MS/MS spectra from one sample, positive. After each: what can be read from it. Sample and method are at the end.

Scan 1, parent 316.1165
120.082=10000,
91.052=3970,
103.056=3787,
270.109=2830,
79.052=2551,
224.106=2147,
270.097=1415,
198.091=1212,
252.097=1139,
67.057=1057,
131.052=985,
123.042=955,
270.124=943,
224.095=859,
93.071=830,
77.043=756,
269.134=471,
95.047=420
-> Ion formula C17H18NO5+; adduct and structure open. This scan alone may not settle the call. Observed at 17.9 min.

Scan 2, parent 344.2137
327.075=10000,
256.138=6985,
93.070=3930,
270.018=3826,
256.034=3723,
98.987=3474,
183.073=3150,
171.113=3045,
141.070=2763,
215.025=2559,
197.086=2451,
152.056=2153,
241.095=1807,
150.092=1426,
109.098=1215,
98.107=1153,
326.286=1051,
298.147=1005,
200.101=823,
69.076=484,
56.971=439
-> Small ions: 141.070 C11H9+, 93.070 C7H9+. Formula: undetermined. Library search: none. Observed at 17.9 min.

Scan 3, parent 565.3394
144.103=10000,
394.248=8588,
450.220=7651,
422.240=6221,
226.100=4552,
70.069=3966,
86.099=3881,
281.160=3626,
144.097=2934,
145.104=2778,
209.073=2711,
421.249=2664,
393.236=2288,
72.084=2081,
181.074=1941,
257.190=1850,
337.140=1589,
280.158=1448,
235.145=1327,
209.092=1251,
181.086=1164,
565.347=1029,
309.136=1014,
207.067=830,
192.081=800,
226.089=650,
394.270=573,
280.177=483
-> C28H46N5O7+; most likely C28H45N5O7 as [M+H]+. No structure assigned. What was isolated is the M+1 isotope of that ion. Observed at 17.9 min.

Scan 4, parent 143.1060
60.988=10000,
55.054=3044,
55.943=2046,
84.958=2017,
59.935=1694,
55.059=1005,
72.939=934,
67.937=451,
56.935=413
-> Tentative composition C8H15O2+. Much of the strong signal is not assigned to this ion. Observed at 17.9 min.

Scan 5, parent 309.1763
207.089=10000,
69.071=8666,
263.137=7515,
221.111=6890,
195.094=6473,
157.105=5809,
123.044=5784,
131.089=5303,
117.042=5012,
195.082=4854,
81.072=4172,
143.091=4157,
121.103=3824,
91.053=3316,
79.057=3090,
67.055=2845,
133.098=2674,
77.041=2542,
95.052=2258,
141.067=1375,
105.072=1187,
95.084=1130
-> Small ions: 69.071 C5H9+, 67.055 C5H7+. Formula: undetermined. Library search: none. Observed at 17.9 min.

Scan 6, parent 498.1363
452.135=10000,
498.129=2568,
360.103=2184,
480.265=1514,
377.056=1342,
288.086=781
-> Precursor loses CH2O2 to 452.135. Tentative formulas, best first: C23H25NNaO10+ (score 0.30, explains 86%). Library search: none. Observed at 18.0 min.

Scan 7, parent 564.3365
144.102=10000 C7H14NO2+,
421.238=8608,
393.244=8315,
257.182=3362,
86.097=3123 C5H12N+,
308.160=2881 C15H22N3O4+,
280.162=2136 C9H22N5O5+,
546.236=2130,
72.081=2075 C4H10N+,
280.178=1984 C13H22N5O2+,
70.069=1755,
209.091=1582,
352.321=1368 C22H42NO2+,
410.148=1108,
181.095=981,
297.142=943 C9H21N4O7+,
154.123=905 C9H16NO+,
528.375=838,
57.036=551,
192.066=505 C10H10NO3+,
55.060=406
-> C28H46N5O7+; most likely C28H45N5O7 as [M+H]+. No structure assigned. Observed at 18.0 min.

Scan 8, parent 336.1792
120.080=10000 C8H10N+,
272.165=4541 C17H22NO2+ (CH2O2 + H2O lost),
274.211=4050,
166.085=2233,
290.166=1736,
220.093=1512,
292.226=1394,
245.122=1277 C18H15N+•,
55.057=1135,
93.072=885,
86.101=757,
195.087=569,
171.100=533,
254.160=488,
134.098=472,
53.039=446 C4H5+,
103.058=414
-> C18H26NO5+; most likely C18H25NO5 as [M+H]+. No structure assigned. This scan alone may not settle the call. Observed at 18.0 min.
Candidates for C18H25NO5 [M+H]+, with the chance of each: 9-[[(1S)-1-carboxy-2-phenylethyl]amino]-9-oxononanoic acid, O=C(O)CCCCCCCC(=O)NC(Cc1ccccc1)C(=O)O (in silico) 0.19; not listed 0.81

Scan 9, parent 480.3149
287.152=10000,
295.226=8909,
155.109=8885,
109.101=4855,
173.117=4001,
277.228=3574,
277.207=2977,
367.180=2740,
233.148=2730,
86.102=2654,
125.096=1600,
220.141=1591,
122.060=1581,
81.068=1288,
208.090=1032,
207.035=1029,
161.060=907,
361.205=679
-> Ion formula C23H46NO9+; adduct and structure open. This scan alone may not settle the call. Observed at 18.0 min.

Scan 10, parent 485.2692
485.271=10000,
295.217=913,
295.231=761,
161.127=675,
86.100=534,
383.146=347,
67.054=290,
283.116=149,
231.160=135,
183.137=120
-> Tentative composition C23H42NaO9+. Another ion of the same compound would help confirm this. Observed at 18.0 min.

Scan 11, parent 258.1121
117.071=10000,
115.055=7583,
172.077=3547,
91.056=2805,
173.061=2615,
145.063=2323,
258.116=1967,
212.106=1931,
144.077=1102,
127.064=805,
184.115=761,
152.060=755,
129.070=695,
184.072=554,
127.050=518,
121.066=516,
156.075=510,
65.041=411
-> Tentative composition C15H16NO3+. This spectrum alone may not be enough to confirm it. Observed at 18.0 min.

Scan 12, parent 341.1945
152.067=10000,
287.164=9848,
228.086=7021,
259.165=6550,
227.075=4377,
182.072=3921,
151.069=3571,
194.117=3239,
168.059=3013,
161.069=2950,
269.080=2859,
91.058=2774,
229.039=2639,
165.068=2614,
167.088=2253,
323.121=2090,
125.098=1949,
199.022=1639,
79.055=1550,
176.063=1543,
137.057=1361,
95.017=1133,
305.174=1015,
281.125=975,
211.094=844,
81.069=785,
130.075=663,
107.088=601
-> Precursor loses 2 H2O to 305.174, 3 H2O to 287.164. Small ions: 79.055 C6H7+. Formula: undetermined. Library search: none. Observed at 18.0 min.

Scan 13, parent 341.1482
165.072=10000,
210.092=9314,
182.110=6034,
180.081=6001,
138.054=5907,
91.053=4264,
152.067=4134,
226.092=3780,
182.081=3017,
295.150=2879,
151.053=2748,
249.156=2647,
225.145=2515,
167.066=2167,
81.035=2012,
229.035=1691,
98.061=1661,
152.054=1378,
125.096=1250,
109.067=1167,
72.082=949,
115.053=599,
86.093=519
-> C19H21N2O4+; most likely C19H20N2O4 as [M+H]+. No structure assigned. Observed at 18.1 min.

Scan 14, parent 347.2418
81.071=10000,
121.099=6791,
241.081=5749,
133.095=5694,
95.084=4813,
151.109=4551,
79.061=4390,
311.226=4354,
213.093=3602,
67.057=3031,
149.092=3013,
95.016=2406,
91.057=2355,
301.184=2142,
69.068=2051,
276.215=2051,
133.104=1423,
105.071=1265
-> Tentative composition C18H35O6+. Observed at 18.1 min.

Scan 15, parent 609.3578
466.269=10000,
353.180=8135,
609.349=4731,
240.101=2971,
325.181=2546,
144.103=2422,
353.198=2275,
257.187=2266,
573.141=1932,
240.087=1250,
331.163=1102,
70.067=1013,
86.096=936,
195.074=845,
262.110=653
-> Small ions: 144.103 C7H14NO2+, 86.096 C5H12N+. Formula: undetermined. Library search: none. Observed at 18.1 min.

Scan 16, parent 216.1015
121.065=10000 C8H9O+ (C5H5NO lost),
77.040=8823,
91.056=4028,
103.055=3838 C8H7+ (C5H7NO2 lost),
93.071=2920 C7H9+ (C6H5NO2 lost),
188.106=1519 C12H14NO+ (CO lost),
51.028=917,
68.053=717,
198.104=537,
102.048=534,
131.048=479,
86.097=472
-> Tentative composition C13H14NO2+. This spectrum alone may not be enough to confirm it. Observed at 18.1 min.

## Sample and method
Source given for the study: vinegar
MS platform: Agilent 5977B,  TripleTOF5600
Material: commercial vinegar
Dataset: Comprehensive Metabolomic Comparison of Five Cereal Vinegars Using Non-Targeted and Chemical Isotope Labeling LC-MS Analysis
Tags: GC-MS, LC-MS
